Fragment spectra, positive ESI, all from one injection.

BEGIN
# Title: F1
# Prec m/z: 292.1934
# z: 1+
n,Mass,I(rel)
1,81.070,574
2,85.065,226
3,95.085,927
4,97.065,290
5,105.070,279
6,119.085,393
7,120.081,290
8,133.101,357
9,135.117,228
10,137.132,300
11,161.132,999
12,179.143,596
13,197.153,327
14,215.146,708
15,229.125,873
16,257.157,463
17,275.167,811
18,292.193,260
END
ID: Composition C14H30NO3S+; not identified further. A better scan would help confirm this. Retention 209 s.
Peaks: 81.070 = C6H9+ | 85.065 = C5H9O+ | 95.085 = C7H11+ | 97.065 = C6H9O+ | 105.070 = C8H9+ | 119.085 = C9H11+ | 133.101 = C10H13+ | 135.117 = C10H15+ | 137.132 = C10H17+ | 161.132 = C12H17+ | 179.143 = C12H19O+ | 197.153 = C12H21O2+ (C2H9NOS lost) | 215.146 = C12H23OS+ (C2H7NO2 lost) | 229.125 = C12H21O2S+ (C2H9NO lost) | 257.157 = C14H25O2S+ (H2O + NH3 lost) | 275.167 = C14H27O3S+ (NH3 lost) | 292.193 = precursor

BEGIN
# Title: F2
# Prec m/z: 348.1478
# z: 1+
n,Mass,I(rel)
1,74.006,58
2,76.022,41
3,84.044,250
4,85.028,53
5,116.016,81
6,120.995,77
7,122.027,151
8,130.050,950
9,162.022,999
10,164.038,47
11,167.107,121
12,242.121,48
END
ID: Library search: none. Candidate ion formulas, none certain: C15H26NO6S+, score 0.41. By mass alone: 130.050 C5H8NO3+, 85.028 C4H5O2+, 84.044 C4H6NO+. Often a marker: 84.044 (glutamate or glutamine fragment); isomers are possible. Retention 212 s.

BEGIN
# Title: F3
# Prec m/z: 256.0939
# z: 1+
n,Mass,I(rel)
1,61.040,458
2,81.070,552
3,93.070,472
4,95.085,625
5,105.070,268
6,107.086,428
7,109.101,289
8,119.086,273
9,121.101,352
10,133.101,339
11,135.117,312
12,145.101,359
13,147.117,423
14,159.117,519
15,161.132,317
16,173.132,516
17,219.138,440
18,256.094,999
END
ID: Ion formula probably C13H15NNaO3+. This ion alone may not settle the call. Retention 207 s.
Peaks: 81.070 = C6H9+ | 93.070 = C7H9+ | 95.085 = C7H11+ | 105.070 = C8H9+ | 107.086 = C8H11+ | 109.101 = C8H13+ | 119.086 = C9H11+ | 121.101 = C9H13+ | 133.101 = C10H13+ | 135.117 = C10H15+ | 145.101 = C11H13+ | 147.117 = C11H15+ | 159.117 = C12H15+ (CNNaO3 lost) | 256.094 = precursor

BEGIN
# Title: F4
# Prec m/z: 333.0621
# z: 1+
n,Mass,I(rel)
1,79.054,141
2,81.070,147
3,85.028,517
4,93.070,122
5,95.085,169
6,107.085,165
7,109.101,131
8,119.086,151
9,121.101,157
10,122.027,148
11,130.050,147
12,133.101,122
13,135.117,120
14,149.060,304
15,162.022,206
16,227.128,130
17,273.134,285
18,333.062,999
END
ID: [M+Na]+ of C12H14N4O4S; best candidate, uncertain: Sulfadimethoxine, COc1cc(NS(=O)(=O)c2ccc(N)cc2)nc(OC)n1. This ion alone may not settle the call. Retention 217 s.
Peaks: 79.054 = C6H7+ | 81.070 = C6H9+ | 85.028 = C4H5O2+ | 93.070 = C7H9+ | 95.085 = C7H11+ | 107.085 = C8H11+ | 109.101 = C8H13+ | 119.086 = C9H11+ | 121.101 = C9H13+ | 122.027 = C3H8NO2S+ | 130.050 = C5H8NO3+ | 133.101 = C10H13+ | 149.060 = C9H9O2+ | 162.022 = C5H8NO3S+ | 333.062 = precursor

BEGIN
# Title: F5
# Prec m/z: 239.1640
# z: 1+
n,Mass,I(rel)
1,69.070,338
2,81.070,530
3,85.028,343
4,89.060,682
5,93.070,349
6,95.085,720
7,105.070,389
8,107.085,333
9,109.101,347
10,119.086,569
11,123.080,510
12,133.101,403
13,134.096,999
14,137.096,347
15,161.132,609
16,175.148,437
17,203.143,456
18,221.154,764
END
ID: Composition C14H23O3+; not identified further. Retention 211 s.
Peaks: 69.070 = C5H9+ | 81.070 = C6H9+ | 85.028 = C4H5O2+ | 93.070 = C7H9+ | 95.085 = C7H11+ | 105.070 = C8H9+ | 107.085 = C8H11+ | 109.101 = C8H13+ | 119.086 = C9H11+ | 123.080 = C8H11O+ | 133.101 = C10H13+ | 137.096 = C9H13O+ | 161.132 = C12H17+ (C2H6O3 lost) | 175.148 = C13H19+ (CH2O2 + H2O lost) | 203.143 = C14H19O+ (2 H2O lost) | 221.154 = C14H21O2+ (H2O lost)

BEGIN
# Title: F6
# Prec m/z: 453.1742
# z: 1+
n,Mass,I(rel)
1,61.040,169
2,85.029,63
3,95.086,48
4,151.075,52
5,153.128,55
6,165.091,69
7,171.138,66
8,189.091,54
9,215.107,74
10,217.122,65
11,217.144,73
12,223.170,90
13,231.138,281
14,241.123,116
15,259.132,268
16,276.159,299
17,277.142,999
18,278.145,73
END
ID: C22H29O10+; most likely C22H28O10 as [M+H]+. No structure assigned. Retention 206 s.

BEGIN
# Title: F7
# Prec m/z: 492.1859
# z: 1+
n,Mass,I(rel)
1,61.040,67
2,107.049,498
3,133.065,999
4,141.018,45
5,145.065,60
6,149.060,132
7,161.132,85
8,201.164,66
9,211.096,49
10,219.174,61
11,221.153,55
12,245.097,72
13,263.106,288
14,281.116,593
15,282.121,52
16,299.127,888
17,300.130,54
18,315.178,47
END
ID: Tentatively Enterolactone 3''-glucuronide, O=C1OCC(Cc2cccc(OC3OC(C(=O)O)C(O)C(O)C3O)c2)C1Cc1cccc(O)c1 or a related isomer (C24H26O10, [M+NH4]+). Class: Lignan glycosides. Retention 211 s.
Peaks: 107.049 = C7H7O+ | 133.065 = C9H9O+ | 141.018 = C6H5O4+ | 145.065 = C10H9O+ | 149.060 = C9H9O2+ | 161.132 = C12H17+ | 201.164 = C15H21+ | 211.096 = C11H15O4+ | 219.174 = C15H23O+ | 221.153 = C14H21O2+ | 245.097 = C18H13O+ | 263.106 = C18H15O2+ | 281.116 = C18H17O3+ | 299.127 = C18H19O4+
Structure candidates for C24H26O10 [M+NH4]+, most likely first: Enterolactone 3''-glucuronide, O=C1OCC(Cc2cccc(OC3OC(C(=O)O)C(O)C(O)C3O)c2)C1Cc1cccc(O)c1 8% | Enterolactone 3'-glucuronide, O=C1OCC(Cc2cccc(O)c2)C1Cc1cccc(OC2OC(C(=O)O)C(O)C(O)C2O)c1 7% | not listed 85%

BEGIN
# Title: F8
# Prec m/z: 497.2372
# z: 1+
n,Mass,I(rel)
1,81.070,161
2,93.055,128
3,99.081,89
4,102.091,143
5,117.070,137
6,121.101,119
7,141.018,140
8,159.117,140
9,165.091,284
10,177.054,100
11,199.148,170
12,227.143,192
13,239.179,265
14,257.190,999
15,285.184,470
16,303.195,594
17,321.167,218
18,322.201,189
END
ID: C25H37O10+; most likely C25H36O10 as [M+H]+. No structure assigned. Retention 214 s.
Peaks: 81.070 = C6H9+ | 93.055 = C3H9O3+ | 99.081 = C6H11O+ | 117.070 = C9H9+ | 121.101 = C9H13+ | 141.018 = C6H5O4+ | 159.117 = C12H15+ | 165.091 = C10H13O2+ | 177.054 = C10H9O3+ | 199.148 = C15H19+ | 227.143 = C16H19O+ | 239.179 = C18H23+ | 257.190 = C18H25O+ | 285.184 = C19H25O2+ | 303.195 = C19H27O3+

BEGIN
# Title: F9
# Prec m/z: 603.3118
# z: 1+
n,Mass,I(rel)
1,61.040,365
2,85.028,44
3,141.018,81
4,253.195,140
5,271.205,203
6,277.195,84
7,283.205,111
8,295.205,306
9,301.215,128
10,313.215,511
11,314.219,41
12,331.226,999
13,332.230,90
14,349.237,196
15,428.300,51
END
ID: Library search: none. Candidate ion formulas, none certain: C28H47N2O12+, score 0.43. Retention 216 s.

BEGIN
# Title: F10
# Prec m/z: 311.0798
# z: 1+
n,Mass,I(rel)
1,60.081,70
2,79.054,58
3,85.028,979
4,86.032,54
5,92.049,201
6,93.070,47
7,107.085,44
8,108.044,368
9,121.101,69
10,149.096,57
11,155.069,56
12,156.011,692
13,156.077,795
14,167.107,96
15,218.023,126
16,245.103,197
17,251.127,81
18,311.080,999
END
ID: [M+H]+ of C12H14N4O4S; best candidate, uncertain: Sulfadimethoxine, COc1cc(NS(=O)(=O)c2ccc(N)cc2)nc(OC)n1. Class: Benzene and substituted derivatives. Retention 216 s.
Peaks: 60.081 = C3H10N+ | 79.054 = C6H7+ | 85.028 = C4H5O2+ | 92.049 = C6H6N+ | 93.070 = C7H9+ | 107.085 = C8H11+ | 108.044 = C6H6NO+ | 121.101 = C9H13+ | 149.096 = C10H13O+ | 156.011 = C6H6NO2S+ | 156.077 = C6H10N3O2+ | 167.107 = C10H15O2+ | 218.023 = C6H8N3O4S+ (C6H7N lost) | 245.103 = C12H13N4O2+ (H2O2S lost) | 311.080 = precursor
Structure candidates for C12H14N4O4S [M+H]+, most likely first: Sulfadimethoxine, COc1cc(NS(=O)(=O)c2ccc(N)cc2)nc(OC)n1 59% | sulphamoprine, COc1cc(OC)nc(NS(=O)(=O)c2ccc(N)cc2)n1 15% | Sulfadoxine, COc1ncnc(NS(=O)(=O)c2ccc(N)cc2)c1OC 10% | not listed 16%

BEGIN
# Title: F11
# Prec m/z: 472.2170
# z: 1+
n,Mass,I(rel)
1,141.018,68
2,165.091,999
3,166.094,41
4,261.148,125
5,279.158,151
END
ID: [M+NH4]+ of C22H30O10; probably alpha-CEHC glucuronide, Cc1c(C)c2c(c(C)c1OC1OC(C(=O)O)C(O)C(O)C1O)CCC(C)(CCC(=O)O)O2 or a near isomer. Retention 217 s.
Peaks: 141.018 = C6H5O4+ | 165.091 = C10H13O2+ | 261.148 = C16H21O3+ | 279.158 = C16H23O4+
Structure candidates for C22H30O10 [M+NH4]+, most likely first: alpha-CEHC glucuronide, Cc1c(C)c2c(c(C)c1OC1OC(C(=O)O)C(O)C(O)C1O)CCC(C)(CCC(=O)O)O2 36% | not listed 64%

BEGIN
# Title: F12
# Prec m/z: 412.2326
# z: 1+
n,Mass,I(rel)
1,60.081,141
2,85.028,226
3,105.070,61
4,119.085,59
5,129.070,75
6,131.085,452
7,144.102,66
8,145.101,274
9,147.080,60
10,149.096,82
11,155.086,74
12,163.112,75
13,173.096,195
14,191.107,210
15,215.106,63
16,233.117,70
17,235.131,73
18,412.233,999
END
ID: C21H34NO7+; most likely C21H33NO7 as [M+H]+. No structure assigned. Retention 207 s.
Peaks: 60.081 = C3H10N+ | 85.028 = C4H5O2+ | 105.070 = C8H9+ | 119.085 = C9H11+ | 129.070 = C10H9+ | 131.085 = C10H11+ | 144.102 = C7H14NO2+ | 145.101 = C11H13+ | 147.080 = C10H11O+ | 149.096 = C10H13O+ | 155.086 = C12H11+ | 163.112 = C11H15O+ | 173.096 = C12H13O+ | 191.107 = C12H15O2+ | 215.106 = C14H15O2+ | 233.117 = C14H17O3+ | 412.233 = precursor

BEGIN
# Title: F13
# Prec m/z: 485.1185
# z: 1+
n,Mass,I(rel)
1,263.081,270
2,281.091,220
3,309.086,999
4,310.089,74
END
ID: C23H21N2O10+; most likely C23H20N2O10 as [M+H]+. No structure assigned. Retention 211 s.
Peaks: 263.081 = C16H11N2O2+ | 281.091 = C16H13N2O3+ | 309.086 = C17H13N2O4+
Structure candidates for C23H20N2O10 [M+H]+, most likely first: O=C(OC1OC(C(=O)O)C(O)C(O)C1O)c1cc2c([nH]c3ccccc32)c(-c2ccc(CO)o2)n1 (in silico) 13% | O=C(O)c1cc2c3ccccc3n(C3OC(C(=O)O)C(O)C(O)C3O)c2c(-c2ccc(CO)o2)n1 (in silico) 3% | not listed 84%

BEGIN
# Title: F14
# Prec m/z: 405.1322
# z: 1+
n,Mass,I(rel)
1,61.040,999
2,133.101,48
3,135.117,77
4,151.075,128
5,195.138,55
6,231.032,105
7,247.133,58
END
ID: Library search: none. Candidate ion formulas, none certain: C16H25N2O8S+, score 0.60. The first would be C16H24N2O8S as [M+H]+. Assuming C16H25N2O8S+: assigned ions: 247.133 C15H19O3+, 231.032 C9H11O5S+, 195.138 C12H19O2+, 151.075 C9H11O2+, 135.117 C10H15+, 133.101 C10H13+. Retention 213 s.

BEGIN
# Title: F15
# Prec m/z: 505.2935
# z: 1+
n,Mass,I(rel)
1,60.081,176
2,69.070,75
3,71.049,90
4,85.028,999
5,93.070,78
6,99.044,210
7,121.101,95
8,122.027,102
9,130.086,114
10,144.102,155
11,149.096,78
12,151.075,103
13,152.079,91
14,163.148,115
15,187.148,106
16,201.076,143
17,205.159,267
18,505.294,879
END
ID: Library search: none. Candidate ion formulas, none certain: C24H45N2O7S+, score 0.20. By mass alone: 163.148 C12H19+, 149.096 C10H13O+, 144.102 C7H14NO2+, 130.086 C6H12NO2+, 121.101 C9H13+, 99.044 C5H7O2+, 93.070 C7H9+, 85.028 C4H5O2+, 71.049 C4H7O+, 69.070 C5H9+, 60.081 C3H10N+. Often a marker: 85.028 (the acylcarnitine marker); isomers are possible. Retention 207 s.

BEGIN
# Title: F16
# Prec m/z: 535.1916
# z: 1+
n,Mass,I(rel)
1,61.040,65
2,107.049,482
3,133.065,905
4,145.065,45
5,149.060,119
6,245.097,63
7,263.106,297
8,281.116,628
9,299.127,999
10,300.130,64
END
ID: [2M+H]+ of C13H17NO3S; best candidate, uncertain: N-phenylacetyl-methionine, CSCCC(NC(=O)Cc1ccccc1)C(=O)O. This ion alone may not settle the call. Retention 211 s.
Peaks: 107.049 = C7H7O+ | 133.065 = C9H9O+ | 145.065 = C10H9O+ | 149.060 = C9H9O2+ | 245.097 = C18H13O+

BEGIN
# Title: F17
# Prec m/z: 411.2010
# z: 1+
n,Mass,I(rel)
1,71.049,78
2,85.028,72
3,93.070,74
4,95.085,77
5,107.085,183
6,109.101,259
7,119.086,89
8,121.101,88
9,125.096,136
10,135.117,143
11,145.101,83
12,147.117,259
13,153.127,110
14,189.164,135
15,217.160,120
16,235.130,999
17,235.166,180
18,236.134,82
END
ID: Ion formula probably C21H31O8+. Retention 214 s.

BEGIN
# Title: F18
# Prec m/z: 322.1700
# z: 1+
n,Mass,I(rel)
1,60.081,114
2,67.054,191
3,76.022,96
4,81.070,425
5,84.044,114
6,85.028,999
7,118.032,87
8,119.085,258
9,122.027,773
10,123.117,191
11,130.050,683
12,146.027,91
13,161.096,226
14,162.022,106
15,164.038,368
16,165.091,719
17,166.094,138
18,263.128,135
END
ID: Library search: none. No confident formula. By mass alone: 130.050 C5H8NO3+, 123.117 C9H15+, 119.085 C9H11+, 85.028 C4H5O2+, 84.044 C4H6NO+, 81.070 C6H9+, 67.054 C5H7+, 60.081 C3H10N+. Often a marker: 85.028 (the acylcarnitine marker); isomers are possible. Retention 217 s.

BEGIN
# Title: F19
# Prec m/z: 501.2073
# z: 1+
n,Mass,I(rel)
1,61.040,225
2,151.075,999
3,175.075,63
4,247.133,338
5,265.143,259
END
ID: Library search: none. Candidate ion formulas, none certain: C22H33N2O11+, score 0.61. Assuming C22H33N2O11+: fragments: 265.143 C15H21O4+, 247.133 C15H19O3+, 175.075 C11H11O2+, 151.075 C9H11O2+. Retention 208 s.

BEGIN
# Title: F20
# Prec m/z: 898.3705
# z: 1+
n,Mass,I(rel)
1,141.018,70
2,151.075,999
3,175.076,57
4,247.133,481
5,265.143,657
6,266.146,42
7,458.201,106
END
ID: C42H60NO20+; most likely C21H28O10 as [2M+NH4]+. No structure assigned. This ion alone may not settle the call. Retention 209 s.
Peaks: 141.018 = C6H5O4+ | 151.075 = C9H11O2+ | 175.076 = C11H11O2+ | 247.133 = C15H19O3+ | 265.143 = C15H21O4+ | 458.201 = C21H32NO10+

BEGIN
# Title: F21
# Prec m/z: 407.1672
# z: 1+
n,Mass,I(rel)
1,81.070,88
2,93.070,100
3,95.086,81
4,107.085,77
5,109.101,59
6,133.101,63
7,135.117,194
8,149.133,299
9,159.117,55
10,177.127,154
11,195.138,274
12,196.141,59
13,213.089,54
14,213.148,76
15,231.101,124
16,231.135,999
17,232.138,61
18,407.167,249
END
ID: C19H28NaO8+; most likely C19H28O8 as [M+Na]+. No structure assigned. Retention 205 s.
Peaks: 81.070 = C6H9+ | 93.070 = C7H9+ | 95.086 = C7H11+ | 107.085 = C8H11+ | 109.101 = C8H13+ | 133.101 = C10H13+ | 135.117 = C10H15+ | 149.133 = C11H17+ | 159.117 = C12H15+ | 177.127 = C12H17O+ | 195.138 = C12H19O2+ | 213.089 = C12H14NaO2+ | 213.148 = C12H21O3+ | 231.101 = C14H15O3+ | 231.135 = C13H20NaO2+ | 407.167 = precursor

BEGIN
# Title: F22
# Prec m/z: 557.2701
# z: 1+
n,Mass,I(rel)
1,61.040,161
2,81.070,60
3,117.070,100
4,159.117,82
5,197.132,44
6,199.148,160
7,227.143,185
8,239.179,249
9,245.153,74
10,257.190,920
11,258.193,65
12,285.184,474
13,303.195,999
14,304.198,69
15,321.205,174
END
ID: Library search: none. Candidate ion formulas, none certain: C26H41N2O11+, score 0.35. By mass alone: 159.117 C12H15+, 117.070 C9H9+, 81.070 C6H9+. Retention 214 s.

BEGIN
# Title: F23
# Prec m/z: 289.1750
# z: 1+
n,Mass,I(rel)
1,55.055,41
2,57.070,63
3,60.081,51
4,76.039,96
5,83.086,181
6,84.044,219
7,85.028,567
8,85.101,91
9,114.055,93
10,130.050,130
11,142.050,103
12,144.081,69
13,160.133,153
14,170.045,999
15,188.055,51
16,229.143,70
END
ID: Ion formula probably C13H25N2O5+. This ion alone may not settle the call. Retention 215 s.
Peaks: 55.055 = C4H7+ | 57.070 = C4H9+ | 60.081 = C3H10N+ | 76.039 = C2H6NO2+ | 83.086 = C6H11+ | 84.044 = C4H6NO+ | 85.028 = C4H5O2+ | 85.101 = C6H13+ | 114.055 = C5H8NO2+ | 130.050 = C5H8NO3+ | 142.050 = C6H8NO3+ | 144.081 = C10H10N+ | 160.133 = C8H18NO2+ | 188.055 = C7H10NO5+ | 229.143 = C12H21O4+ (CH4N2O lost)

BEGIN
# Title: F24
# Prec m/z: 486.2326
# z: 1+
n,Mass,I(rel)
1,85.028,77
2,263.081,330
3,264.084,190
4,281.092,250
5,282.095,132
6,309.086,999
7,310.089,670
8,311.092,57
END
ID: Ion formula probably C23H36NO10+. A better scan would help confirm this. Retention 210 s.

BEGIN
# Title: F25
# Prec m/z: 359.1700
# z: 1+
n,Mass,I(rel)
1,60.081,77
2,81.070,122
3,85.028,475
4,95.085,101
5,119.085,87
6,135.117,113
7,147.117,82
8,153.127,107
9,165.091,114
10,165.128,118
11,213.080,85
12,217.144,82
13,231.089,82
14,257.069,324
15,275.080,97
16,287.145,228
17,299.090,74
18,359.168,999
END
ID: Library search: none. No confident formula. By mass alone: 165.128 C11H17O+, 147.117 C11H15+, 135.117 C10H15+, 119.085 C9H11+, 95.085 C7H11+, 85.028 C4H5O2+, 81.070 C6H9+, 60.081 C3H10N+. Often a marker: 85.028 (the acylcarnitine marker); isomers are possible. Retention 206 s.

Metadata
Organism or sample type: Homo sapiens
Mass spectrometer: Q Exactive
Preparation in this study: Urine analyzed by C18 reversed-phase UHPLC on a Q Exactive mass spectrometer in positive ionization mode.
Clinical group: healthy
Material: urine
Method: C18 RP-UHPLC positive mode, Q Exactive
Study: SEED Grants - - Urine
